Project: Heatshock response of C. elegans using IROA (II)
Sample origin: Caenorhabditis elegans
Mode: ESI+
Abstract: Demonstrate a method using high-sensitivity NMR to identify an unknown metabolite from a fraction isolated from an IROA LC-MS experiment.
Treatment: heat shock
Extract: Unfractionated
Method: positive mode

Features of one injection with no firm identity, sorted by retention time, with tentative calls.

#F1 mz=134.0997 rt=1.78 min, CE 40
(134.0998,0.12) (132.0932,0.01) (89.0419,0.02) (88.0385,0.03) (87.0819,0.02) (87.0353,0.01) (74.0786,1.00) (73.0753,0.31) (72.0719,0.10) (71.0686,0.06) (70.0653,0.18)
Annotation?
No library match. No formula scored well. Precursor loses C2H4O2 to 74.0786.

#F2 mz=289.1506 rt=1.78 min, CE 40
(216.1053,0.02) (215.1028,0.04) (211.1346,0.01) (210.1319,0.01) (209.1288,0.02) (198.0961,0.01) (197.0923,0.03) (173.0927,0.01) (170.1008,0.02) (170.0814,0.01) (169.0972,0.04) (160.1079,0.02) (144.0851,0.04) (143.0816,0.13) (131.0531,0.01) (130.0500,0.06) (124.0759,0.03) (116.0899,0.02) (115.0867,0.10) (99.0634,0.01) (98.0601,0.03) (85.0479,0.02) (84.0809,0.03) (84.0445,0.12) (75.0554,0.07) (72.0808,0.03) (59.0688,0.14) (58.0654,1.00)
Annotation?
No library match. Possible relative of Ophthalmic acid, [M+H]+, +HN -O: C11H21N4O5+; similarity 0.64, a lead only. No formula scored well. Fragments with one fitting formula: 143.0816 C6H11N2O2+, 130.0500 C5H8NO3+, 115.0867 C5H11N2O+, 84.0445 C4H6NO+, 75.0554 C2H7N2O+, 58.0654 C3H8N+.

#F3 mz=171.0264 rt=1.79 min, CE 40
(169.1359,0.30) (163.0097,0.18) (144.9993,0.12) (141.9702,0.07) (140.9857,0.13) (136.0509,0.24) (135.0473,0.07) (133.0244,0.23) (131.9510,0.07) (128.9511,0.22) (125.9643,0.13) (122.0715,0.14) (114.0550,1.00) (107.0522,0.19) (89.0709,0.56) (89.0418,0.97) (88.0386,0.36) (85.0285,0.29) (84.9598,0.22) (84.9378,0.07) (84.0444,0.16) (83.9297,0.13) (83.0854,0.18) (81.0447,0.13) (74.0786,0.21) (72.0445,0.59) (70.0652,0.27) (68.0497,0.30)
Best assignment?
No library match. No formula scored well. Fragments with one fitting formula: 85.0285 C4H5O2+.

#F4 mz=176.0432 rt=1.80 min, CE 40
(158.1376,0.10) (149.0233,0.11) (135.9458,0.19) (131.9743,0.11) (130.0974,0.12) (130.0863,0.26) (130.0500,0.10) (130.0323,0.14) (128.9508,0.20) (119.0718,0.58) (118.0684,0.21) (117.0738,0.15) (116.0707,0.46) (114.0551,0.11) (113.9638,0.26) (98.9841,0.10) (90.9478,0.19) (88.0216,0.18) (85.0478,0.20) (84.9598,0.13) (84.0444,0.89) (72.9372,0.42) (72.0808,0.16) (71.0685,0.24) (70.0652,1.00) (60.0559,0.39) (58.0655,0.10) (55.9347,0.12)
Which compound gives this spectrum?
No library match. No formula scored well. Fragments with one fitting formula: 130.0500 C5H8NO3+, 84.0444 C4H6NO+. Commonly read as 84.0444 (glutamate or glutamine fragment), though other structures fit.

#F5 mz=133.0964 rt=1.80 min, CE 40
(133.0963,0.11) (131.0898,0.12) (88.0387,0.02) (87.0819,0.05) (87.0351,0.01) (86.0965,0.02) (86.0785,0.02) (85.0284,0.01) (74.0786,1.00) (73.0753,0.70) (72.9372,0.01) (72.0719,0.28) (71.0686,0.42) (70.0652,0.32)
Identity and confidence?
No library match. No formula scored well. Precursor loses C2H4O2 to 73.0753. Fragments with one fitting formula: 70.0652 C4H8N+. Commonly read as 70.0652 (proline immonium), though other structures fit. The spectrum may be mixed.

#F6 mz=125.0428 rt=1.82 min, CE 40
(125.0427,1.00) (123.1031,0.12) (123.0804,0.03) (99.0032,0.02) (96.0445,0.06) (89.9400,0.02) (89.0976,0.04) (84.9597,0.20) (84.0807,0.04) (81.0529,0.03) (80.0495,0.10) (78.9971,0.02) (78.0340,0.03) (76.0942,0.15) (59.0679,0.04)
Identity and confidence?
Ion formula probably C6H6NO2+. What was isolated is the M+1 isotope of that ion.

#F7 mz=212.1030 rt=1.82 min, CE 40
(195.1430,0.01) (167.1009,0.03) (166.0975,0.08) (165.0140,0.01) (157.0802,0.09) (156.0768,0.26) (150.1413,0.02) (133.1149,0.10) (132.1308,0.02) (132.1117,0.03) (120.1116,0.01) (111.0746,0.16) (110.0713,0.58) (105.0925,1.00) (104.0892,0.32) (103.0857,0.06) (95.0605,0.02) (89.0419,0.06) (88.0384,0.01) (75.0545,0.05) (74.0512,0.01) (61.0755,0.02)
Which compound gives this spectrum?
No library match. No formula scored well. Fragments with one fitting formula: 166.0975 C8H12N3O+, 156.0768 C6H10N3O2+, 110.0713 C5H8N3+. Commonly read as 110.0713 (histidine immonium), though other structures fit.

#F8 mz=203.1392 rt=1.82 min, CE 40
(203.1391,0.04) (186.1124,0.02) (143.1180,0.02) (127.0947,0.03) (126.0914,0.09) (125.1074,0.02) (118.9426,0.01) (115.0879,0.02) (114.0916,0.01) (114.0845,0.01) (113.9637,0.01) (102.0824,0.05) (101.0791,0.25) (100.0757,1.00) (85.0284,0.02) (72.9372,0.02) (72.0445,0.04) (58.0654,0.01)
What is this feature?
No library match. No formula scored well. Fragments with one fitting formula: 126.0914 C7H12NO+, 100.0757 C5H10NO+.

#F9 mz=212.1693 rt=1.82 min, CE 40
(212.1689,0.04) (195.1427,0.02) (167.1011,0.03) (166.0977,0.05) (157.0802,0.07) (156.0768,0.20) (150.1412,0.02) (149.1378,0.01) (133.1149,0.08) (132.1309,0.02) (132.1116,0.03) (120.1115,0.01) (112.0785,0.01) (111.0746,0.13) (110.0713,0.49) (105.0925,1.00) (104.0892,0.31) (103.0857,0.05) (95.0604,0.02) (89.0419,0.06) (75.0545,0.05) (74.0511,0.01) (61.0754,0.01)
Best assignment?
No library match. No formula scored well. The spectrum may be mixed.

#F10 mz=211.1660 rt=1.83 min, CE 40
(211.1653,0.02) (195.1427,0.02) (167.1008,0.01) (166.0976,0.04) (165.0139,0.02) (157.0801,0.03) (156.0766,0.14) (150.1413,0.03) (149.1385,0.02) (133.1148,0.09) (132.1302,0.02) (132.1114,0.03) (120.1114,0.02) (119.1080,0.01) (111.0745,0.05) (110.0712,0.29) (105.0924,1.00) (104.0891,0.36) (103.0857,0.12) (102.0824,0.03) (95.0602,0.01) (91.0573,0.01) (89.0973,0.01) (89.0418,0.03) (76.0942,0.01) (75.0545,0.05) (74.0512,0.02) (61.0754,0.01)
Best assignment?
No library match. No formula scored well. Fragments with one fitting formula: 110.0712 C5H8N3+. Commonly read as 110.0712 (histidine immonium), though other structures fit.

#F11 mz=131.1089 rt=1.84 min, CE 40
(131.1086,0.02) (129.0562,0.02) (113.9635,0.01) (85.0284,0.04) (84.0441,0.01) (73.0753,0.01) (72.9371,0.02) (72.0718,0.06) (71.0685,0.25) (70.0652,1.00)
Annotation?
Ion formula C6H13N2O+; adduct and structure open. What was isolated is the M+2 isotope of that ion. (p = 0.96) The spectrum may be mixed.

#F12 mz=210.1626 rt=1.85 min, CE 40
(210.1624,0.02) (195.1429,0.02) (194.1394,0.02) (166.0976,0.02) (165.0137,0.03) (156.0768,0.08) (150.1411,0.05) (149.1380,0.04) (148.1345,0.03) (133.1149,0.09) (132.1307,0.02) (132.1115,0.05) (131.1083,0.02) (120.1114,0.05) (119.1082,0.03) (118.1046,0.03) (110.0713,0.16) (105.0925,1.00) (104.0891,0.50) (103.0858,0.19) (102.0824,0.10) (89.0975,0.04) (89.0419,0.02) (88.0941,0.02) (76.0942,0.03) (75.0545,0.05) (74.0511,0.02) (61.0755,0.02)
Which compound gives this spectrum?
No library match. No formula scored well.

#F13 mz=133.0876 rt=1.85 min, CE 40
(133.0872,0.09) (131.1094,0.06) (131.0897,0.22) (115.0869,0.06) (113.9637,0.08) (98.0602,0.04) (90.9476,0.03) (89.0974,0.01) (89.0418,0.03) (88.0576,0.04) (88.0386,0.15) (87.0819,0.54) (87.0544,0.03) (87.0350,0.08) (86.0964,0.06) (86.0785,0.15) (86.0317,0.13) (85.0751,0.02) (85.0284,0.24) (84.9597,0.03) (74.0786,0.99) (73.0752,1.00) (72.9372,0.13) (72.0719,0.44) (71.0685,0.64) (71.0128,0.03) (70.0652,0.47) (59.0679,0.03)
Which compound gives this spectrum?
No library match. No formula scored well. Precursor loses CH2O2 to 87.0819. Fragments with one fitting formula: 70.0652 C4H8N+. Commonly read as 70.0652 (proline immonium), though other structures fit. The spectrum may be mixed.

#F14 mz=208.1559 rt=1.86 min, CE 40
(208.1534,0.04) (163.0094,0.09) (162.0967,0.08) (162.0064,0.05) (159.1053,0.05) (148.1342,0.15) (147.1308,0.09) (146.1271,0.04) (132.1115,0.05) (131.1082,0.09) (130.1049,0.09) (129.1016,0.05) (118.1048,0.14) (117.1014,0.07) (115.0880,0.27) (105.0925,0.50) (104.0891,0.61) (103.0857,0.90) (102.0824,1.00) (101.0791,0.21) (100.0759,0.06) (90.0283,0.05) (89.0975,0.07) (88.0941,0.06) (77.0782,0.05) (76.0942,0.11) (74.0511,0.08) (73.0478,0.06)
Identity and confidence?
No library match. No formula scored well. Precursor loses C2H4O2 to 148.1342.

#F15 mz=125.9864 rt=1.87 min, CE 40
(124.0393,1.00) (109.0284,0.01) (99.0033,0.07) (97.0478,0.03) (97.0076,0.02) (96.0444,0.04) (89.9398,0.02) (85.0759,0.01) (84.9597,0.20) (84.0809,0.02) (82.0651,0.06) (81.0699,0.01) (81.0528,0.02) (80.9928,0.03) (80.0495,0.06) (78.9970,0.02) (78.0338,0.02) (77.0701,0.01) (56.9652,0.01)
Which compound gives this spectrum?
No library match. No formula scored well.

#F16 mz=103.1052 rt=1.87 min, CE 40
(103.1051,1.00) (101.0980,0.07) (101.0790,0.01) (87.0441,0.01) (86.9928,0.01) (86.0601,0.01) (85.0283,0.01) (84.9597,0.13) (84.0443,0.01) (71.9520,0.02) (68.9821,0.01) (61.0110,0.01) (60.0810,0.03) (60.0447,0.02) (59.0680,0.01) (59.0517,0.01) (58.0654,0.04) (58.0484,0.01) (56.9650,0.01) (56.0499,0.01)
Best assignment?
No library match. No formula scored well.

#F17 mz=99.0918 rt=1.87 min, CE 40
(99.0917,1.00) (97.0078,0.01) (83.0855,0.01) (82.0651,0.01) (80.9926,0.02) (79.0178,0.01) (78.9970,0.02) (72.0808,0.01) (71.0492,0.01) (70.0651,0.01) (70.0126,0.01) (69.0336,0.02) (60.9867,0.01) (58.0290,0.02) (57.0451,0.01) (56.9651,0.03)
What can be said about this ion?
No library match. No formula scored well. Precursor loses NH3 to 82.0651, HCN to 72.0808, C3H6 to 57.0451. Fragments with one fitting formula: 82.0651 C5H8N+, 72.0808 C4H10N+, 70.0651 C4H8N+, 57.0451 C2H5N2+. Commonly read as 70.0651 (proline immonium), though other structures fit.

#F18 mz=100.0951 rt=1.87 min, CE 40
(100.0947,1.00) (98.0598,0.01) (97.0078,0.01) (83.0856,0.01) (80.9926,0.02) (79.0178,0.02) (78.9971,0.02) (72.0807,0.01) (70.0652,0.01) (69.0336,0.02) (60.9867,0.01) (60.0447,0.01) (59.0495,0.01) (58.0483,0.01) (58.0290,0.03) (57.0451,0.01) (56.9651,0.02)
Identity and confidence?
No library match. No formula scored well. The spectrum may be mixed.

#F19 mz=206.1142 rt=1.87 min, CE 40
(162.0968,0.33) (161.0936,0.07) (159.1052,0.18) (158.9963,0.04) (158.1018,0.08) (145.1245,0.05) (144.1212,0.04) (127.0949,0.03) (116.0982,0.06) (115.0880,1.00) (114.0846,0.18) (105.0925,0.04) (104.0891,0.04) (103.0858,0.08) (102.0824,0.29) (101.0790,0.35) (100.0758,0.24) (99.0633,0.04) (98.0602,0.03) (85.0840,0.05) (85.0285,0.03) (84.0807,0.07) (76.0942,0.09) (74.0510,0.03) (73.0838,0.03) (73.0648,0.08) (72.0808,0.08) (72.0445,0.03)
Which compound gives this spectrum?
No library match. No formula scored well. Fragments with one fitting formula: 100.0758 C5H10NO+, 84.0807 C5H10N+, 73.0648 C4H9O+, 72.0808 C4H10N+.
